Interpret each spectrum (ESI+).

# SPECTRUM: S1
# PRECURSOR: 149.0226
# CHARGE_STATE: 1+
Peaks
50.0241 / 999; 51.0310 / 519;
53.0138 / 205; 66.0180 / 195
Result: Ion formula probably C8H5O3+. Some main peaks are unassigned, so the spectrum may be mixed. tR 2.6 min.

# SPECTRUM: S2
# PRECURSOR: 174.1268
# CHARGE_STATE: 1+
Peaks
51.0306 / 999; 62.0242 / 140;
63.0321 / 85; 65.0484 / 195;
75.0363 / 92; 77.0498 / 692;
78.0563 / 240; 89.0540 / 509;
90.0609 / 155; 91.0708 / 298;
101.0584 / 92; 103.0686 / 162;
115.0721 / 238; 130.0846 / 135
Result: Ion formula C12H16N+; adduct and structure open. This scan alone may not settle the call. Some main peaks are unassigned, so the spectrum may be mixed. tR 2.6 min.

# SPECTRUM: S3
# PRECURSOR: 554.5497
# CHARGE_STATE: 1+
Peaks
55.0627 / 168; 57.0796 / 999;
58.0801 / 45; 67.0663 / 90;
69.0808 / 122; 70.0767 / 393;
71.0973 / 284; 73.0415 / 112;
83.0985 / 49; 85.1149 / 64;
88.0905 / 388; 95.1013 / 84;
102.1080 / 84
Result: Ion formula probably C35H72NO3+. This scan alone may not settle the call. Some main peaks are unassigned, so the spectrum may be mixed. tR 2.6 min.

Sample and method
Source: Antarctic bacteria
MS platform: Agilent QTOF
Study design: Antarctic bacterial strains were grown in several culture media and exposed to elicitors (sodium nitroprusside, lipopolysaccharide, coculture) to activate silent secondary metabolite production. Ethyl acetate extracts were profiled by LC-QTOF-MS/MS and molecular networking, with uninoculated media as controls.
Run details: treatment: lipopolysaccharide (LPS); medium: IMA
Project: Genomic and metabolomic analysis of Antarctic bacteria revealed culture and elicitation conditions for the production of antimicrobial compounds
Keywords: Metabolome, Antarctic, Bacteria
Accession: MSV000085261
